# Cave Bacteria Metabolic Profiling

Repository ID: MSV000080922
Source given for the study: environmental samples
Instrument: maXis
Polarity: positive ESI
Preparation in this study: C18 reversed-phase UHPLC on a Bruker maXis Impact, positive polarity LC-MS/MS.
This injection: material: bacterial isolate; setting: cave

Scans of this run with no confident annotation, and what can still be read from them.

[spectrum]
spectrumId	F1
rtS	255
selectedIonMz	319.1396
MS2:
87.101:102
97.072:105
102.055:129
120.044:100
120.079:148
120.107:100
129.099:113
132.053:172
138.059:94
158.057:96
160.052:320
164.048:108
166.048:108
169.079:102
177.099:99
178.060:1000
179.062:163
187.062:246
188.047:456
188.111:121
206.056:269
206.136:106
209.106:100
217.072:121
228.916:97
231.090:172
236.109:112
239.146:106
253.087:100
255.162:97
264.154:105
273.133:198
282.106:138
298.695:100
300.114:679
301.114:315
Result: Neutral losses: CH2O2 to 273.133. Ion C15H19N4O4+, likely [M+H]+ of C15H18N4O4; structure open. A better scan would help confirm this. (p = 0.84)

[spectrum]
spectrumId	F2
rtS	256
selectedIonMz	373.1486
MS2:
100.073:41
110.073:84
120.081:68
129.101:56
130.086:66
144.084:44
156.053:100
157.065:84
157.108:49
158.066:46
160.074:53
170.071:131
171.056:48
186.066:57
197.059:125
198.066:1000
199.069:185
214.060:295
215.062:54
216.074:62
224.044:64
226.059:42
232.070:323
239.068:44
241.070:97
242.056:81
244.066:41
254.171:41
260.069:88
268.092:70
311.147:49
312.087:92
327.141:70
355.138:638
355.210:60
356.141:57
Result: Neutral losses: H2O to 355.138, C8H13NO5 to 170.071. Ion formula probably C18H21N4O5+. A better scan would help confirm this. (p = 0.84)

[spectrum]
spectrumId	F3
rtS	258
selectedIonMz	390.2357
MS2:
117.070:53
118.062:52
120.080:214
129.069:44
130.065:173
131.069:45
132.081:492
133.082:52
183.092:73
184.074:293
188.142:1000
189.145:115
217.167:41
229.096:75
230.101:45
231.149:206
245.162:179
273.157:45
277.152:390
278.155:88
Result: Assigned ions: 277.152 C15H21N2O3+, 188.142 C13H18N+, 132.081 C9H10N+, 120.080 C8H10N+. Ion formula probably C21H32N3O4+. (p = 0.78)

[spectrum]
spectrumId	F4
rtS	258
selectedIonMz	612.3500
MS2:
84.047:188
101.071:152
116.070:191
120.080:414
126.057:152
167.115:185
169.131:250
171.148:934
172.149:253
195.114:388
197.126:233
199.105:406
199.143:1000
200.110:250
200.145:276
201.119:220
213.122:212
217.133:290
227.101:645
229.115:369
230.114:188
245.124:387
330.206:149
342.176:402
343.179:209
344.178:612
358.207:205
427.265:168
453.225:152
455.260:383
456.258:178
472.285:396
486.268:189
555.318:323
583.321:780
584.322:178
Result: Small ions: 116.070 C5H10NO2+, 101.071 C4H9N2O+.

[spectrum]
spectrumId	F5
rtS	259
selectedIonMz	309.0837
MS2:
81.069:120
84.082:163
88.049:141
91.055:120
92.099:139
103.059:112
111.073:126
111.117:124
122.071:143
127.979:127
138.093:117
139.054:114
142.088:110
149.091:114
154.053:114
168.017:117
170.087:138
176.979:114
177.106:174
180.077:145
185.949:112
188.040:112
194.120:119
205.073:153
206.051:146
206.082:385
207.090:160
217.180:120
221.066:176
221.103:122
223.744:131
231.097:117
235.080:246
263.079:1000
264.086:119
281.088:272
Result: Neutral losses: CO to 281.088, CH2O2 to 263.079. Composition C17H13N2O4+; not identified further. A better scan would help confirm this.

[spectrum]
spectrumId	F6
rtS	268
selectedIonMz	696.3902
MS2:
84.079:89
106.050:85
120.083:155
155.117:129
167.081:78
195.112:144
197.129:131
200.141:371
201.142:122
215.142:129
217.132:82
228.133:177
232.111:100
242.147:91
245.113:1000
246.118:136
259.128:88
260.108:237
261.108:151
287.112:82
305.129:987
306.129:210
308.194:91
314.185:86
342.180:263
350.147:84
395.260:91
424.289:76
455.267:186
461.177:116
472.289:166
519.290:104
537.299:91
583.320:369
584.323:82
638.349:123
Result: Small ions: 106.050 C3H8NO3+, 84.079 C5H10N+.

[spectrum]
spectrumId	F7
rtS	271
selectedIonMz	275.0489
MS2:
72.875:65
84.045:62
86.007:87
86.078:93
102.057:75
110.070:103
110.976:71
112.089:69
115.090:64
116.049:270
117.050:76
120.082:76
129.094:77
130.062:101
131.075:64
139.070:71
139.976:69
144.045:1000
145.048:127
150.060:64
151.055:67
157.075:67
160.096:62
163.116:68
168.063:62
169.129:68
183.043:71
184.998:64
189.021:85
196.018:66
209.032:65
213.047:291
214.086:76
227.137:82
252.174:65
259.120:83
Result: Ion C13H11N2O3S+, likely [M+H]+ of C13H10N2O3S; structure open. A better scan would help confirm this. (p = 0.76).
Structure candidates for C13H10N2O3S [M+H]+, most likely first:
  Indolokine A4, O=C(C1=NC(C(=O)O)CS1)c1c[nH]c2ccccc12: 0.35
  not listed: 0.65

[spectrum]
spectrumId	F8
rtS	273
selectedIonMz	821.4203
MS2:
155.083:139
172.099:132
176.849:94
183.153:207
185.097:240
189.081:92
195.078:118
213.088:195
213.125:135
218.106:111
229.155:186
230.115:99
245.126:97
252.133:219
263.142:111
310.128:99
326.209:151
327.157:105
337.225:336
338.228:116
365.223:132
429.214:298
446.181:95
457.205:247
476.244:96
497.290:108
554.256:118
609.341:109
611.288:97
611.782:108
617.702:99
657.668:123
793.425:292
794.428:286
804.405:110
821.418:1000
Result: Neutral losses: CO to 793.425. Ion C41H57N8O10+, likely [M+H]+ of C41H56N8O10; structure open. A better scan would help confirm this. (p = 0.72)
